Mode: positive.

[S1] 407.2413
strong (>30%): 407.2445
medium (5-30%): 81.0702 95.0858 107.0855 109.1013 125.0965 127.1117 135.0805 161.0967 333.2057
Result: Small ions: 135.0805 C9H11O+, 127.1117 C8H15O+, 125.0965 C8H13O+, 109.1013 C8H13+, 107.0855 C8H11+, 95.0858 C7H11+, 81.0702 C6H9+. Ranked ion formulas (unconfirmed): C23H35O6+ (score 0.41, explains 96%). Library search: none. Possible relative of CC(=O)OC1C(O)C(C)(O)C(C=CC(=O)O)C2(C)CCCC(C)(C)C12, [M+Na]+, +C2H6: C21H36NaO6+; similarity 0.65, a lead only. RT 4.2 min.

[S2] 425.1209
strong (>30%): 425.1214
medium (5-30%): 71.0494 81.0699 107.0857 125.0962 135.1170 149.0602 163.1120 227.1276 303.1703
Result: Ranked ion formulas (unconfirmed): C16H26O11P+ (score 0.55, explains 91%); C21H22NaO8+ (score 0.36, explains 91%). Assuming C16H26O11P+: fragments: 227.1276 C12H19O4+, 163.1120 C11H15O+, 149.0602 C9H9O2+, 135.1170 C10H15+, 125.0962 C8H13O+, 107.0857 C8H11+, 81.0699 C6H9+, 71.0494 C4H7O+. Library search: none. RT 4.2 min.

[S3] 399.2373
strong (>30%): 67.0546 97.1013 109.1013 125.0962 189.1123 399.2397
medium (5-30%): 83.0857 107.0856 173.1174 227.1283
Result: C21H35O7+; most likely C21H34O7 as [M+H]+. No structure assigned. Estimated probability 0.72. RT 4.2 min.
Peaks:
  67.0546: C5H7+
  83.0857: C6H11+
  97.1013: C7H13+
  107.0856: C8H11+
  109.1013: C8H13+
  125.0962: C8H13O+
  173.1174: C9H17O3+
  189.1123: C9H17O4+
  227.1283: C12H19O4+
  399.2397: precursor

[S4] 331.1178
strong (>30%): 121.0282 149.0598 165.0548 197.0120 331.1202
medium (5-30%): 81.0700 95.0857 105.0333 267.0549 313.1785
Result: Ion formula probably C18H19O6+. Estimated probability 0.82. RT 4.2 min.
Structure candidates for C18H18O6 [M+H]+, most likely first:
  O=C(OCCOCCOC(=O)c1ccc(O)cc1)c1ccccc1 (in silico) 0.09
  O=C(OCCOCCOC(=O)c1ccccc1O)c1ccccc1 (in silico) 0.08
  not listed 0.83
Peaks:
  81.0700: C6H9+
  95.0857: C7H11+
  105.0333: C7H5O+
  121.0282: C7H5O2+
  149.0598: C9H9O2+
  165.0548: C9H9O3+
  331.1202: precursor

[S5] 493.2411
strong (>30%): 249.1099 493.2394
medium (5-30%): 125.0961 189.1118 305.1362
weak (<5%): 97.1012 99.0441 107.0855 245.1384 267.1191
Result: C24H38NaO9+; most likely C24H38O9 as [M+Na]+. No structure assigned. Estimated probability 0.85. RT 4.3 min.
Peaks:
  97.1012: C7H13+
  99.0441: C5H7O2+
  107.0855: C8H11+
  125.0961: C8H13O+
  189.1118: C9H17O4+
  245.1384: C12H21O5+
  249.1099: C12H18NaO4+
  305.1362: C15H22NaO5+
  493.2394: precursor

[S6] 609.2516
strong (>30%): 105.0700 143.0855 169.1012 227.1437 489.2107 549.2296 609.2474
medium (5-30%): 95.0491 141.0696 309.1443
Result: Neutral losses: C2H4O2 to 549.2296. Small ions: 169.1012 C13H13+, 143.0855 C11H11+, 141.0696 C11H9+, 105.0700 C8H9+, 95.0491 C6H7O+. Ranked ion formulas (unconfirmed): C28H42NaO13+ (score 0.17, explains 95%). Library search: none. RT 4.3 min.

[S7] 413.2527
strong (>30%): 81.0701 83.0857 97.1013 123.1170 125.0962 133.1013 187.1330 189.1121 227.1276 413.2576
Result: Ranked ion formulas (unconfirmed): C22H37O7+ (score 0.78, explains 96%). Assuming C22H37O7+: fragment formulas: 227.1276 C12H19O4+, 189.1121 C9H17O4+, 187.1330 C10H19O3+, 133.1013 C10H13+, 125.0962 C8H13O+, 123.1170 C9H15+, 97.1013 C7H13+, 83.0857 C6H11+, 81.0701 C6H9+. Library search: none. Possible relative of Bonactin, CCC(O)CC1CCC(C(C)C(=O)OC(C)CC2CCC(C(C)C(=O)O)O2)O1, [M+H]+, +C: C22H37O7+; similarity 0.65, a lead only. RT 4.3 min.

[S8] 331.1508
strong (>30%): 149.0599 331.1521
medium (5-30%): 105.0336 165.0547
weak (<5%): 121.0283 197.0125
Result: C17H24NaO5+; most likely C17H24O5 as [M+Na]+. No structure assigned. This scan alone may not settle the call. Estimated probability 0.74. RT 4.3 min.
Peaks:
  105.0336: C7H5O+
  149.0599: C9H9O2+
  165.0547: C9H9O3+
  331.1521: precursor

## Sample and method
Organism or sample type: Homo sapiens
MS platform: Q Exactive
Sample metadata: extract: methanol-water (4:1); method: C18 reverse phase, positive ESI, Q Exactive; time: day 26; clinical group: Staphylococcus aureus device infection; treatment: bacteriophage therapy with antibiotics; material: saliva swab
Data set: Bacteriophage
Accession: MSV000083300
